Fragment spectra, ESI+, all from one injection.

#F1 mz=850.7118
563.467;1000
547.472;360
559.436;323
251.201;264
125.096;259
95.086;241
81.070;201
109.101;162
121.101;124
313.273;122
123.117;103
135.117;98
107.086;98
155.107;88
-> Tentative composition C51H96NO8+. It comes off at 613 s.
Assigned peaks: 563.467 = C35H63O5+; 547.472 = C35H63O4+; 313.273 = C19H37O3+; 251.201 = C16H27O2+; 155.107 = C9H15O2+; 135.117 = C10H15+; 125.096 = C8H13O+; 123.117 = C9H15+; 121.101 = C9H13+; 109.101 = C8H13+; 107.086 = C8H11+; 95.086 = C7H11+; 81.070 = C6H9+

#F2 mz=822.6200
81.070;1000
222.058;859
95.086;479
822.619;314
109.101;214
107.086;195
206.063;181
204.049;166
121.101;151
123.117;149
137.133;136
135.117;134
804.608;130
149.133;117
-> Mass differences fit H2O to 804.608. Low-mass fragments fit 149.133 C11H17+, 137.133 C10H17+, 135.117 C10H15+, 123.117 C9H15+, 121.101 C9H13+, 109.101 C8H13+, 107.086 C8H11+, 95.086 C7H11+, 81.070 C6H9+. It comes off at 614 s.

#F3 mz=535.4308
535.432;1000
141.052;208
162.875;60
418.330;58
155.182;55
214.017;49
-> Tentative composition C31H60NaO5+. This ion alone may not settle the call. It comes off at 620 s.

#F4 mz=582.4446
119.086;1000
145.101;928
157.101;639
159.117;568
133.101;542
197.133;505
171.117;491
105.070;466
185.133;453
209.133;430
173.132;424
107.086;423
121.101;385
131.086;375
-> Candidate ion formulas, none certain: C37H61NO2P+ 0.11. Low-mass fragments fit 173.132 C13H17+, 171.117 C13H15+, 159.117 C12H15+, 157.101 C12H13+, 145.101 C11H13+, 133.101 C10H13+, 131.086 C10H11+, 121.101 C9H13+, 119.086 C9H11+, 107.086 C8H11+, 105.070 C8H9+. It comes off at 621 s.

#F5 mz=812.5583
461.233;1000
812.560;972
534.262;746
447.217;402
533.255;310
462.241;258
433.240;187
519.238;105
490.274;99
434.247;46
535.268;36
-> Tentative composition C41H82NO12S+. A better scan would help confirm this. It comes off at 626 s.

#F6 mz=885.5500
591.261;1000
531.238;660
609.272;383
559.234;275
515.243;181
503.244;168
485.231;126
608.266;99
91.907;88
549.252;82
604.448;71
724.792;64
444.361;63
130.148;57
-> [M+H]+ of C55H72N4O6; a weak lead is Pheophytin-b, C=Cc1c(C)c2cc3nc(c4c5[nH]c(cc6nc(cc1[nH]2)C(C=O)=C6CC)c(C)c5C(=O)C4C(=O)OC)C(CCC(=O)OCC=C(C)CCCC(C)CCCC(C)CCCC(C)C)C3C or something close to it. Likely class: Tetrapyrroles and derivatives. Confidence 0.52. It comes off at 629 s.
Assigned peaks: 609.272 = C35H37N4O6+; 604.448 = C38H58N3O3+; 591.261 = C35H35N4O5+; 559.234 = C34H31N4O4+; 531.238 = C33H31N4O3+

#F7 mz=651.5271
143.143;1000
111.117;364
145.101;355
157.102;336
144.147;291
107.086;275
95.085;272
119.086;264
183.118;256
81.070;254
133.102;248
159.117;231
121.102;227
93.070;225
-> Candidate ion formulas, none certain: C43H72O2P+ 0.09. Low-mass fragments fit 159.117 C12H15+, 157.102 C12H13+, 145.101 C11H13+, 143.143 C9H19O+, 133.102 C10H13+, 121.102 C9H13+, 119.086 C9H11+, 111.117 C8H15+, 107.086 C8H11+, 95.085 C7H11+, 93.070 C7H9+, 81.070 C6H9+. It comes off at 631 s.

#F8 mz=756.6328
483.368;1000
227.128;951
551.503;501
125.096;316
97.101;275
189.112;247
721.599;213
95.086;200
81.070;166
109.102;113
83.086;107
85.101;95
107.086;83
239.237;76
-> Tentative composition C44H86NO8+. It comes off at 641 s.
Assigned peaks: 721.599 = C44H81O7+ (loss of H2O + NH3); 551.503 = C35H67O4+; 483.368 = C28H51O6+; 239.237 = C16H31O+; 227.128 = C12H19O4+; 189.112 = C9H17O4+; 125.096 = C8H13O+; 109.102 = C8H13+; 107.086 = C8H11+; 97.101 = C7H13+; 95.086 = C7H11+; 85.101 = C6H13+; 83.086 = C6H11+; 81.070 = C6H9+

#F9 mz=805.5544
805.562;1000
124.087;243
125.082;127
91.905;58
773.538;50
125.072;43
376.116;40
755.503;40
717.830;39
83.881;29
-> Low-mass fragments fit 125.082 C5H9N4+, 124.087 C6H10N3+. It comes off at 642 s.

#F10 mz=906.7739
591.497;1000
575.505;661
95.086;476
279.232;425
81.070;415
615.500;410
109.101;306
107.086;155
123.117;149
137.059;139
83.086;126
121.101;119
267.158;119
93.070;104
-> Tentative composition C55H104NO8+. It comes off at 650 s.
Assigned peaks: 591.497 = C37H67O5+; 575.505 = C37H67O4+; 279.232 = C18H31O2+; 267.158 = C15H23O4+; 137.059 = C8H9O2+; 123.117 = C9H15+; 121.101 = C9H13+; 109.101 = C8H13+; 107.086 = C8H11+; 95.086 = C7H11+; 93.070 = C7H9+; 83.086 = C6H11+; 81.070 = C6H9+

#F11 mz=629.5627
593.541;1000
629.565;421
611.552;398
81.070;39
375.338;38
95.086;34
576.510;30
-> Reads as inorganic or metal-containing ion. Confidence 0.80. It comes off at 652 s.

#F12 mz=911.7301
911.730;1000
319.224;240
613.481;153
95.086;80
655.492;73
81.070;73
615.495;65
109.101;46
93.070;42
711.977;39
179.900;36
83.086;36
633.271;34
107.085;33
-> Tentative composition C55H100NaO8+. It comes off at 654 s.
Assigned peaks: 911.730 = C55H100NaO8+ precursor; 655.492 = C39H68NaO6+; 615.495 = C37H68NaO5+; 319.224 = C18H32NaO3+; 109.101 = C8H13+; 107.085 = C8H11+; 95.086 = C7H11+; 93.070 = C7H9+; 83.086 = C6H11+; 81.070 = C6H9+

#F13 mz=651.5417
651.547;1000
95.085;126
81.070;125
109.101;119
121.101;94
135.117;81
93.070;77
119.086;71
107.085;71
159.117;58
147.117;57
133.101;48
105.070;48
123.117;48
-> Candidate ion formulas, none certain: C36H75O9+ 0.43. Low-mass fragments fit 159.117 C12H15+, 147.117 C11H15+, 135.117 C10H15+, 133.101 C10H13+, 123.117 C9H15+, 121.101 C9H13+, 119.086 C9H11+, 109.101 C8H13+, 107.085 C8H11+, 105.070 C8H9+, 95.085 C7H11+, 93.070 C7H9+, 81.070 C6H9+. It comes off at 656 s.

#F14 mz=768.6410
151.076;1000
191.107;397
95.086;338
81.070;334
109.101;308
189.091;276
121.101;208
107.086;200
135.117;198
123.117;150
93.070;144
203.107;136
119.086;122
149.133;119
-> Low-mass fragments fit 149.133 C11H17+, 135.117 C10H15+, 123.117 C9H15+, 121.101 C9H13+, 119.086 C9H11+, 109.101 C8H13+, 107.086 C8H11+, 95.086 C7H11+, 93.070 C7H9+, 81.070 C6H9+. It comes off at 659 s.

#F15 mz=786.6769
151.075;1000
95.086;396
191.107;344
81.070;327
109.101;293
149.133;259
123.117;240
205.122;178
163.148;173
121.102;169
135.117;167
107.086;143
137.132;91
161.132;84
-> Low-mass fragments fit 163.148 C12H19+, 161.132 C12H17+, 149.133 C11H17+, 137.132 C10H17+, 135.117 C10H15+, 123.117 C9H15+, 121.102 C9H13+, 109.101 C8H13+, 107.086 C8H11+, 95.086 C7H11+, 81.070 C6H9+. It comes off at 660 s.

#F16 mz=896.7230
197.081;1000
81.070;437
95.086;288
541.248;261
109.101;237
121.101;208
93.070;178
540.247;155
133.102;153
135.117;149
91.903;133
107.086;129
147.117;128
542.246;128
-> Tentative composition C52H98NO10+. This ion alone may not settle the call. Confidence 0.51. It comes off at 661 s.
Assigned peaks: 197.081 = C10H13O4+; 147.117 = C11H15+; 135.117 = C10H15+; 133.102 = C10H13+; 121.101 = C9H13+; 109.101 = C8H13+; 107.086 = C8H11+; 95.086 = C7H11+; 93.070 = C7H9+; 81.070 = C6H9+

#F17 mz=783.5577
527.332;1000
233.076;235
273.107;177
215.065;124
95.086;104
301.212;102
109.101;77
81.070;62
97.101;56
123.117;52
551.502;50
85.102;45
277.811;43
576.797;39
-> Low-mass fragments fit 123.117 C9H15+, 109.101 C8H13+, 97.101 C7H13+, 95.086 C7H11+, 81.070 C6H9+. It comes off at 675 s.

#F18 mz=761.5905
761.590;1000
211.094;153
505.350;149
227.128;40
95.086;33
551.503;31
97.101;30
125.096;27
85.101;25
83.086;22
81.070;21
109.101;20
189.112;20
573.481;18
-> Tentative composition C44H82NaO8+. It comes off at 677 s.
Assigned peaks: 761.590 = C44H82NaO8+ precursor; 505.350 = C28H50NaO6+; 227.128 = C12H19O4+; 211.094 = C9H16NaO4+; 189.112 = C9H17O4+; 125.096 = C8H13O+; 109.101 = C8H13+; 97.101 = C7H13+; 95.086 = C7H11+; 85.101 = C6H13+; 83.086 = C6H11+; 81.070 = C6H9+

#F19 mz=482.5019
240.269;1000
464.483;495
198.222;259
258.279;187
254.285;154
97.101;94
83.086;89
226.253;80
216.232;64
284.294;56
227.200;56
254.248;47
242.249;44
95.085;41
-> Low-mass fragments fit 97.101 C7H13+, 83.086 C6H11+. It comes off at 677 s.

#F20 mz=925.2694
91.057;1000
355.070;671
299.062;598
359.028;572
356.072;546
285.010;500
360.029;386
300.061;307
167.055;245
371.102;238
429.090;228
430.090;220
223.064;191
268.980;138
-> Reads as siloxane background ion. Confidence 0.95. It comes off at 683 s.

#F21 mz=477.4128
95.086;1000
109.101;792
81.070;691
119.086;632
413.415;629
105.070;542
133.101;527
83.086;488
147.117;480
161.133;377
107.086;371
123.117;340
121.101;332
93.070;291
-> Candidate ion formulas, none certain: C31H57OS+ 0.50. Low-mass fragments fit 161.133 C12H17+, 147.117 C11H15+, 133.101 C10H13+, 123.117 C9H15+, 121.101 C9H13+, 119.086 C9H11+, 109.101 C8H13+, 107.086 C8H11+, 105.070 C8H9+, 95.086 C7H11+, 93.070 C7H9+, 83.086 C6H11+, 81.070 C6H9+. It comes off at 684 s.

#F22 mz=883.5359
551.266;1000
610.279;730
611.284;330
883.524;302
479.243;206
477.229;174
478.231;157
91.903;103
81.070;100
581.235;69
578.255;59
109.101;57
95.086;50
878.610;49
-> Low-mass fragments fit 109.101 C8H13+, 95.086 C7H11+, 81.070 C6H9+. It comes off at 687 s.

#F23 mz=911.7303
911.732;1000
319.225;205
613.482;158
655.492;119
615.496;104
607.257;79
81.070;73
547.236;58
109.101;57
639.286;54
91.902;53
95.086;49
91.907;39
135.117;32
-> Tentative composition C55H100NaO8+. It comes off at 689 s.
Assigned peaks: 911.732 = C55H100NaO8+ precursor; 655.492 = C39H68NaO6+; 319.225 = C18H32NaO3+; 135.117 = C10H15+; 109.101 = C8H13+; 95.086 = C7H11+; 81.070 = C6H9+

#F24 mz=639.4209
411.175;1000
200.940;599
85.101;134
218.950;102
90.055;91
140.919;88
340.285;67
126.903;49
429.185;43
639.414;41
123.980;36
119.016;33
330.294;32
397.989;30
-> Low-mass fragments fit 90.055 C3H8NO2+, 85.101 C6H13+. It comes off at 695 s.

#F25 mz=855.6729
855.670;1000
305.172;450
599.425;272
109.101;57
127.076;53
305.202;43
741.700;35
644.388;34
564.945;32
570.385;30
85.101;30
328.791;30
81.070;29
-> Low-mass fragments fit 127.076 C7H11O2+, 109.101 C8H13+, 85.101 C6H13+, 81.070 C6H9+. It comes off at 696 s.

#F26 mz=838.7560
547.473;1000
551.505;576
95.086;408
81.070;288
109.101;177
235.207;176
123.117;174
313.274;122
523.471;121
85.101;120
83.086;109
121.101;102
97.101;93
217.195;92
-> The ion is C51H100NO7+. Likely class: Glycerolipids. Confidence 1.00. It comes off at 697 s.
Assigned peaks: 551.505 = C35H67O4+; 523.471 = C33H63O4+; 313.274 = C19H37O3+; 235.207 = C16H27O+; 217.195 = C16H25+; 123.117 = C9H15+; 121.101 = C9H13+; 109.101 = C8H13+; 97.101 = C7H13+; 95.086 = C7H11+; 85.101 = C6H13+; 83.086 = C6H11+; 81.070 = C6H9+

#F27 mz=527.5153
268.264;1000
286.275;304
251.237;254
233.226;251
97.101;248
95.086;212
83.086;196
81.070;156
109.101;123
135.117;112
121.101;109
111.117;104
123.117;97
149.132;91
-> Tentative composition C32H67N2O3+. Confidence 0.79. It comes off at 715 s.
Assigned peaks: 286.275 = C17H36NO2+; 268.264 = C17H34NO+; 251.237 = C17H31O+; 233.226 = C17H29+; 149.132 = C11H17+; 135.117 = C10H15+; 123.117 = C9H15+; 121.101 = C9H13+; 111.117 = C8H15+; 109.101 = C8H13+; 97.101 = C7H13+; 95.086 = C7H11+; 83.086 = C6H11+; 81.070 = C6H9+

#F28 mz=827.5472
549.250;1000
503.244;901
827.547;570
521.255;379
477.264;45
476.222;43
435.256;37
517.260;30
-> Tentative composition C53H71N4O4+. Confidence 0.66. It comes off at 719 s.
Candidates for C53H70N4O4 [M+H]+, with the chance of each: C=Cc1c(C)c2cc3nc(c4c5[nH]c(cc6nc(cc1[nH]2)C(C)=C6CC)c(C)c5C(=O)C4=O)C(CCC(=O)OCC=C(C)CCCC(C)CCCC(C)CCCC(C)C)C3C (in silico) (0.08); C=Cc1c(C)c2cc3nc(c4c5[nH]c(cc6nc(cc1[nH]2)C(C=O)=C6CC)c(C)c5C(=O)C4)C(CCC(=O)OCC=C(C)CCCC(C)CCCC(C)CCCC(C)C)C3C (in silico) (0.07); something else (0.85)
Assigned peaks: 827.547 = C53H71N4O4+ precursor; 549.250 = C33H33N4O4+; 521.255 = C32H33N4O3+; 503.244 = C32H31N4O2+; 477.264 = C31H33N4O+; 476.222 = C32H30NO3+

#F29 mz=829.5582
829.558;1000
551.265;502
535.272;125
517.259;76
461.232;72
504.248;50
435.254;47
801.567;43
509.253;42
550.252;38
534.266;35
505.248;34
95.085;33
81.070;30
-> Low-mass fragments fit 95.085 C7H11+, 81.070 C6H9+. It comes off at 731 s.

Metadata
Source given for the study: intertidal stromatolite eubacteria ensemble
Instrument: Q Exactive
Preparation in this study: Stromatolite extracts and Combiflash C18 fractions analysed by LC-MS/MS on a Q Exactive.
Setting: intertidal pool
Dataset: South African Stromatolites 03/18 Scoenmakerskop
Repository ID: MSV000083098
